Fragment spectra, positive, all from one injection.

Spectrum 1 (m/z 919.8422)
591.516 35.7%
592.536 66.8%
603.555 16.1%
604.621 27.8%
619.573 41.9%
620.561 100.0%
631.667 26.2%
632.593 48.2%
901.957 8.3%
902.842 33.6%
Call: Best ion formula, uncertain: C57H111N2O6+. Another ion of the same compound would help confirm this. Observed at 1706 s.

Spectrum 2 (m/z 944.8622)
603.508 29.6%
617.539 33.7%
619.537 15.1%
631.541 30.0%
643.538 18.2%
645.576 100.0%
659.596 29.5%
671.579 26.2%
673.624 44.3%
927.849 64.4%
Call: Ion formula C60H114NO6+; adduct and structure open. Observed at 1718 s.

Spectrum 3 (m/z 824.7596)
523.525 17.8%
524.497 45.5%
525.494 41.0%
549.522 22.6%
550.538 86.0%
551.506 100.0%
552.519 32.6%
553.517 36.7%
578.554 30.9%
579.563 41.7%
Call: Best ion formula, uncertain: C51H100NO6+. The selected precursor is its M+2 isotope peak. Observed at 1651 s.

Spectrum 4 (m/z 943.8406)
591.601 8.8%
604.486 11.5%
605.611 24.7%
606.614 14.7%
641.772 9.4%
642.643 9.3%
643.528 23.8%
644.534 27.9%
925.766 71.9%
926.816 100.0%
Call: Best ion formula, uncertain: C59H111N2O6+. Another ion of the same compound would help confirm this. Confidence 0.59. Observed at 1677 s.
Fragment ions: 643.528 C41H71O5+ | 926.816 C59H108NO6+

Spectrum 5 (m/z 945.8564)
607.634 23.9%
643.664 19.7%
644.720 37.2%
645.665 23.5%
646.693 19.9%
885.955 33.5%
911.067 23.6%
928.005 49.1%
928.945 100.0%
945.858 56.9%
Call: Ion formula C59H113N2O6+; adduct and structure open. Another ion of the same compound would help confirm this. Observed at 1703 s.

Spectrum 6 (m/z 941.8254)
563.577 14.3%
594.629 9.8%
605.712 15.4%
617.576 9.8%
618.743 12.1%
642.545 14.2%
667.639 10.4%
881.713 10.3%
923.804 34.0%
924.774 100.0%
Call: Best ion formula, uncertain: C59H109N2O6+. Another ion of the same compound would help confirm this. Observed at 1660 s.

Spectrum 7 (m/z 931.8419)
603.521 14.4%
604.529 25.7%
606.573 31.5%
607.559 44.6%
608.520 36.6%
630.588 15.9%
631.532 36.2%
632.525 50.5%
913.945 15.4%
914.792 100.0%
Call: Best ion formula, uncertain: C58H111N2O6+. Another ion of the same compound would help confirm this. Observed at 1694 s.

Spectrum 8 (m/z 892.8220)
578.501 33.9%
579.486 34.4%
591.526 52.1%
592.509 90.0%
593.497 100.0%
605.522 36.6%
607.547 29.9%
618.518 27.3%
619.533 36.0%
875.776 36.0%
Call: Ion formula C56H108NO6+; adduct and structure open. The selected precursor is its M+2 isotope peak. Observed at 1695 s.

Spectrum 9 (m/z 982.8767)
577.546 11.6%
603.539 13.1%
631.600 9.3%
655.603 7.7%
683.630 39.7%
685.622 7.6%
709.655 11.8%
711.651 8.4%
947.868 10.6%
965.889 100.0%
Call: Ion formula C63H116NO6+; adduct and structure open. Some main peaks are unassigned, so the spectrum may be mixed. Observed at 1711 s.

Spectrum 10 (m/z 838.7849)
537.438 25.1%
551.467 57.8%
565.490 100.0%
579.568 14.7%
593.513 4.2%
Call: Best ion formula, uncertain: C52H104NO6+. Some main peaks are unassigned, so the spectrum may be mixed. Observed at 1693 s.

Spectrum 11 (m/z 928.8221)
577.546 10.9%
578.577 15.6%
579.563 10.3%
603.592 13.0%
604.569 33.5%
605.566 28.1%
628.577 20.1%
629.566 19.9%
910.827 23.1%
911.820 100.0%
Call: Best ion formula, uncertain: C59H108NO6+. The selected precursor is its M+2 isotope peak. Observed at 1666 s.

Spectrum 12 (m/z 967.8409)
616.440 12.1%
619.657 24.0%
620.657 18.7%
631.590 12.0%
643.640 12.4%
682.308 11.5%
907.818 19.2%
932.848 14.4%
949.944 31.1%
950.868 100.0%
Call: Ion formula C61H111N2O6+; adduct and structure open. Another ion of the same compound would help confirm this. Observed at 1668 s.

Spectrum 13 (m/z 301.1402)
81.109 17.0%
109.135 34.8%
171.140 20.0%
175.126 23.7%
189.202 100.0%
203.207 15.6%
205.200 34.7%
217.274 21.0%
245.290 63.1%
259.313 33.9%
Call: Best ion formula, uncertain: C16H22NaO4+. A better scan would help confirm this. Observed at 1713 s.

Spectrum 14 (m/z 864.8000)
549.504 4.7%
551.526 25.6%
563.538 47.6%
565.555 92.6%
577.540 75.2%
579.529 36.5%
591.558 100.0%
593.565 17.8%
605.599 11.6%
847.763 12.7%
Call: Ion formula C54H106NO6+; adduct and structure open. Likely class: Glycerolipids. A better scan would help confirm this. Confidence 0.98. Observed at 1697 s.
Fragment ions: 563.538 C37H71O3+ | 565.555 C37H73O3+

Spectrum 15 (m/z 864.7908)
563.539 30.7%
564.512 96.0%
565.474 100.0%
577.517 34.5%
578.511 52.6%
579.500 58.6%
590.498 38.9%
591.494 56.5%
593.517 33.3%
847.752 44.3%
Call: Best ion formula, uncertain: C54H104NO6+. The selected precursor is its M+2 isotope peak. Observed at 1666 s.

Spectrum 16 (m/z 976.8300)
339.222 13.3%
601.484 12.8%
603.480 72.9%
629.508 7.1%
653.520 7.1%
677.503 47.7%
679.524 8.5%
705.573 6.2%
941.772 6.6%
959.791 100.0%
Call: Ion formula C63H110NO6+; adduct and structure open. Observed at 1653 s.

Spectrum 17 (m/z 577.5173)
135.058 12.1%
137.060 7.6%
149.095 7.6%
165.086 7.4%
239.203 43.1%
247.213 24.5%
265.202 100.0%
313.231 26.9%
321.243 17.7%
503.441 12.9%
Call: Ion formula C37H69O4+; adduct and structure open. A better scan would help confirm this. Observed at 1679 s.

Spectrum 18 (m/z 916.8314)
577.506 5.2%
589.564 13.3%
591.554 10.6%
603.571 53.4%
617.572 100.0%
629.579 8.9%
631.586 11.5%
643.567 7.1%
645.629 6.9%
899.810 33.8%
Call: Best ion formula, uncertain: C58H110NO6+. Observed at 1691 s.
Fragment ions: 603.571 C40H75O3+ | 617.572 C37H77O6+ | 631.586 C38H79O6+ | 643.567 C42H75O4+

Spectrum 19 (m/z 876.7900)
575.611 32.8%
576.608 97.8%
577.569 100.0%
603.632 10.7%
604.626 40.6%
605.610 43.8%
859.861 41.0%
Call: Best ion formula, uncertain: C55H104NO6+. The selected precursor is its M+2 isotope peak. Confidence 0.70. Observed at 1649 s.

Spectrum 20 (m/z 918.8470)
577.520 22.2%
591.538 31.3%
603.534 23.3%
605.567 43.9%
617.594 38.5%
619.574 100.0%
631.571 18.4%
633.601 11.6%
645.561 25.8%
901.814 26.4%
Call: Ion formula C58H112NO6+; adduct and structure open. Observed at 1716 s.

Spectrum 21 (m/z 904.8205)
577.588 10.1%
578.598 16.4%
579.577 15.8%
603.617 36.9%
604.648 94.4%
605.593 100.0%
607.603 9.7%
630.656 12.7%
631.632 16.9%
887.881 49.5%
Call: Best ion formula, uncertain: C57H108NO6+. The selected precursor is its M+2 isotope peak. Observed at 1682 s.

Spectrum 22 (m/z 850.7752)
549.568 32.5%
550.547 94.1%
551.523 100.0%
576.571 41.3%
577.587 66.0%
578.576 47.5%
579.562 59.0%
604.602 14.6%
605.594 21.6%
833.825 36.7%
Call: Ion formula C53H102NO6+; adduct and structure open. The selected precursor is its M+2 isotope peak. Observed at 1649 s.

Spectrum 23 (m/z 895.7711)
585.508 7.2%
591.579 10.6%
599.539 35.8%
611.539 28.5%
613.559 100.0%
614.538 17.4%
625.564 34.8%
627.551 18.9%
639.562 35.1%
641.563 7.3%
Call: Ion formula C56H104NaO6+; adduct and structure open. A better scan would help confirm this. Observed at 1694 s.

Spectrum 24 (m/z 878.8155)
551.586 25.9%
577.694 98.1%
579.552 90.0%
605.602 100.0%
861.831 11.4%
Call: Ion formula C55H108NO6+; adduct and structure open. A better scan would help confirm this. Observed at 1701 s.

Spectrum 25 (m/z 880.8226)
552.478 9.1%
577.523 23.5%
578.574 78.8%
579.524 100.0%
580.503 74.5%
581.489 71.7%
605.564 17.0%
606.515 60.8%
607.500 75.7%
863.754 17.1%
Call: Ion formula C55H108NO6+; adduct and structure open. The selected precursor is its M+2 isotope peak. Observed at 1704 s.

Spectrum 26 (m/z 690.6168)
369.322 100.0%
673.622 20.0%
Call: Best ion formula, uncertain: C47H80NO2+. Some main peaks are unassigned, so the spectrum may be mixed. Observed at 1683 s.

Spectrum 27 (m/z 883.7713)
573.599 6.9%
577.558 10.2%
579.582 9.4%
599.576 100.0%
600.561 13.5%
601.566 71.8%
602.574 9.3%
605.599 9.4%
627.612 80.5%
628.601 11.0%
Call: Best ion formula, uncertain: C55H104NaO6+. A better scan would help confirm this. Observed at 1708 s.

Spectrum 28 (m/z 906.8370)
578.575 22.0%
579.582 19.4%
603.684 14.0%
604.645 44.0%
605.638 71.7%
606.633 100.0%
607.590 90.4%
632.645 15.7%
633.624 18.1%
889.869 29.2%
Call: Ion formula C57H110NO6+; adduct and structure open. The selected precursor is its M+2 isotope peak. Observed at 1703 s.

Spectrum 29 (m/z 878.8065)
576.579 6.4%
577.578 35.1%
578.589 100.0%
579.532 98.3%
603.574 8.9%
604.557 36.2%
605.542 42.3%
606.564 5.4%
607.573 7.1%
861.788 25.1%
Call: Best ion formula, uncertain: C55H106NO6+. The selected precursor is its M+2 isotope peak. Observed at 1676 s.

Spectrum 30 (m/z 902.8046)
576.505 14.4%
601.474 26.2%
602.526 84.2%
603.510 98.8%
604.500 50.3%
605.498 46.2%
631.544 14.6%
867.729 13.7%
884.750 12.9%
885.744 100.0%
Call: Ion formula C57H106NO6+; adduct and structure open. The selected precursor is its M+2 isotope peak. Observed at 1655 s.

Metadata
Organism: Homo sapiens
Acquired on: LTQ Orbitrap Velos
Study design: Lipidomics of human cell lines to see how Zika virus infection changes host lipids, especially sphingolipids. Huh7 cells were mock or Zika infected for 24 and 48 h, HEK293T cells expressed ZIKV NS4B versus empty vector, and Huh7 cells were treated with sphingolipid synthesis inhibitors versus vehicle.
Strain: Huh7 cell line
Time: 48 h post infection
Method: positive ion mode lipidomics, LC-MS/MS
Material: cultured cells (lipid extract)
Treatment: Zika virus infection
Study: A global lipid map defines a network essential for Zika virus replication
Keywords: lipidomics, Zika virus
Repository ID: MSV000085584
